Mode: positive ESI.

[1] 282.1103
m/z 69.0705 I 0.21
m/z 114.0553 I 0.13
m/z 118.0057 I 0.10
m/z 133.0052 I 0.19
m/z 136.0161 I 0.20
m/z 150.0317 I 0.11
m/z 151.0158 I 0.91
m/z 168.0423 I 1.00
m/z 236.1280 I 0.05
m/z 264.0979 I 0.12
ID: Probably not a sample metabolite as such: calcium adduct ion, CaC8H22N2O6+. It comes off at 3.9 min.

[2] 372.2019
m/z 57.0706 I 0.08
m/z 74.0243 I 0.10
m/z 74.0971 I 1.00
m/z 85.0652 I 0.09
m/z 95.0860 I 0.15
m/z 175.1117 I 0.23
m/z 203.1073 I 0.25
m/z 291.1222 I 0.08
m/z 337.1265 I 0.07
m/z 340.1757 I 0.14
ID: Ion C18H30NO7+, likely [M+H]+ of C18H29NO7; structure open. It comes off at 3.9 min.
Peak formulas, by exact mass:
57.0706: C4H9+
74.0243: C2H4NO2+
74.0971: C4H12N+
85.0652: C5H9O+
95.0860: C7H11+
175.1117: C12H15O+
203.1073: C13H15O2+
340.1757: C17H26NO6+ loss of CH4O

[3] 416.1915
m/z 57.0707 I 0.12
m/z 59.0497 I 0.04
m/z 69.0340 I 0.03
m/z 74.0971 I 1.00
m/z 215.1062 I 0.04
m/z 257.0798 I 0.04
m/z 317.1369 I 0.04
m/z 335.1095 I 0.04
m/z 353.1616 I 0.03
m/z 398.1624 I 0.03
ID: Ion formula probably C19H30NO9+. It comes off at 3.9 min.
Peak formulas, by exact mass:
57.0707: C4H9+
74.0971: C4H12N+

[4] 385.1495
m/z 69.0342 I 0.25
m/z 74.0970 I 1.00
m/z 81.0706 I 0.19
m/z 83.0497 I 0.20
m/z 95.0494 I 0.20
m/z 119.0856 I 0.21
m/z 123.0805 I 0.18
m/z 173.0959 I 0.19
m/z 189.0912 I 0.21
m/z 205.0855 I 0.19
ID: Ion formula probably C18H25O9+. It comes off at 3.9 min.
Peak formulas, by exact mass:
69.0342: C4H5O+
81.0706: C6H9+
83.0497: C5H7O+
95.0494: C6H7O+
119.0856: C9H11+
123.0805: C8H11O+
173.0959: C12H13O+
189.0912: C12H13O2+
205.0855: C12H13O3+

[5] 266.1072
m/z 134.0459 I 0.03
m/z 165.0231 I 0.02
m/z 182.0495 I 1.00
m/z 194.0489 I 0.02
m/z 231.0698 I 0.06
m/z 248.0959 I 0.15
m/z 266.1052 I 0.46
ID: [M+H]+ of C11H15N5OS, probably CSc1nc(NCC=C(C)CO)c2[nH]cnc2n1. It comes off at 3.9 min.
Peak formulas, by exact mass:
182.0495: C6H8N5S+ (*Nc1nc(SC)nc2nc[nH]c12)
231.0698: C11H11N4S+ loss of H2O + NH3
266.1052: C11H16N5OS+ precursor
Ranked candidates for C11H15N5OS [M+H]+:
CSc1nc(NCC=C(C)CO)c2[nH]cnc2n1: 0.80
something else: 0.20

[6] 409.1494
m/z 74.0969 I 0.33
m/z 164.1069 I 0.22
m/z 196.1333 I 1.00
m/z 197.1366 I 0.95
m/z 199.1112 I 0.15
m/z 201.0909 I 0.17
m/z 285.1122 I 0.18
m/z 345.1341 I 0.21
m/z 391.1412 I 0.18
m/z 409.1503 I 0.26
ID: Ion C20H25O9+, likely [M+H]+ of C20H24O9; structure open. It comes off at 3.9 min.
Peak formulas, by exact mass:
201.0909: C13H13O2+
285.1122: C17H17O4+
345.1341: C19H21O6+ loss of CH2O2 + H2O
409.1503: C20H25O9+ precursor

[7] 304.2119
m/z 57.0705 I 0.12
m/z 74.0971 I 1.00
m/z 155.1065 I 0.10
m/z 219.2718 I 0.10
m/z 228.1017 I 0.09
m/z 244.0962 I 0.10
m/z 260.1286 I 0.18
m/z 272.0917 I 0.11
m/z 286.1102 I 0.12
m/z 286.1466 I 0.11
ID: By mass alone: 74.0971 C4H12N+. Ranked ion formulas (unconfirmed): C15H30NO5+ (34% of fragment height). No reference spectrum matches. It comes off at 3.9 min.

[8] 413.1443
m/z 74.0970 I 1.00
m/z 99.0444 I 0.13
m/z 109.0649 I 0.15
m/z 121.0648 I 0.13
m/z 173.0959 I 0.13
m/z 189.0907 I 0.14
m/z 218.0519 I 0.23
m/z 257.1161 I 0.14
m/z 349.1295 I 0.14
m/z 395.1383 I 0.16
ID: Ion formula probably C19H25O10+. It comes off at 3.9 min.
Peak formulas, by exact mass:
99.0444: C5H7O2+
109.0649: C7H9O+
121.0648: C8H9O+
173.0959: C12H13O+
189.0907: C12H13O2+
349.1295: C18H21O7+ loss of CH2O2 + H2O
Ranked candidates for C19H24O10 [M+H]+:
CC=CC(OC(C)=O)C(C=CC(=O)OCC1COC(=O)C1OC(C)=O)OC(C)=O: 0.13
something else: 0.87

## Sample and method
Source given for the study: environmental samples
Acquired on: Q Exactive HF
Preparation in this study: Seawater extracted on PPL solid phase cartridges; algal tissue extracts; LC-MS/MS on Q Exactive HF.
Material: seawater dissolved organic matter
Setting: kelp forest site 2
Extract: PPL solid phase extraction
Water position: Mid_water
Title: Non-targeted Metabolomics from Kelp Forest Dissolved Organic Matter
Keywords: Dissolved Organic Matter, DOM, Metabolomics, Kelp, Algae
